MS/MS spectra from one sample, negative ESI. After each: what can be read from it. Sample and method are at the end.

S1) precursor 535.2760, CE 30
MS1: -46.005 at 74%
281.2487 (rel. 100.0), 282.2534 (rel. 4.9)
Best ion formula, uncertain: C25H43O12-. Another ion of the same compound would help confirm this. Confidence 0.77. tR 170 s.
Peak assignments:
  281.2487 = C18H33O2-

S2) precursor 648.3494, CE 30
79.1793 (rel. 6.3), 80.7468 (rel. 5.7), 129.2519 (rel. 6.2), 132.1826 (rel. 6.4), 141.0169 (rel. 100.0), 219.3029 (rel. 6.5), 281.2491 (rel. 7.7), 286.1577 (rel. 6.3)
Best ion formula, uncertain: C29H56NNaO11P-. Another ion of the same compound would help confirm this. Confidence 0.77. tR 170 s.
Peak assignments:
  141.0169 = C4H6NaO4-
  281.2491 = C18H33O2-

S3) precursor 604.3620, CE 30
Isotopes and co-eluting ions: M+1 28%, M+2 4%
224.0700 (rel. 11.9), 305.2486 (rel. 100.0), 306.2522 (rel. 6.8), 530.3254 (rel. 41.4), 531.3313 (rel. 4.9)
Ion C30H55NO9P-, likely [M+CH3COO]- of C28H52NO7P; structure open. Likely class: Glycerophospholipids. Confidence 0.86. tR 170 s.
Peak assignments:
  224.0700 = C7H15NO5P-
  305.2486 = C20H33O2-
  530.3254 = C27H49NO7P- (loss of C3H6O2)

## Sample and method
Sample origin: Caenorhabditis elegans
Mass spectrometer: Thermo Orbitrap ID-X Tribrid
Study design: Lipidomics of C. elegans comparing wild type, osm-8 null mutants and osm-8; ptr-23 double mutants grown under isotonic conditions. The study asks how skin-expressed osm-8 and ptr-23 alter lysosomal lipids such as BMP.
Medium: NGM plates with OP50, 51 mM NaCl
Genotype: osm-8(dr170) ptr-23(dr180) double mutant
Method: negative mode lipidomics, C18
Time: day 1 adult
Material: whole worms (day 1 adults)
Dataset: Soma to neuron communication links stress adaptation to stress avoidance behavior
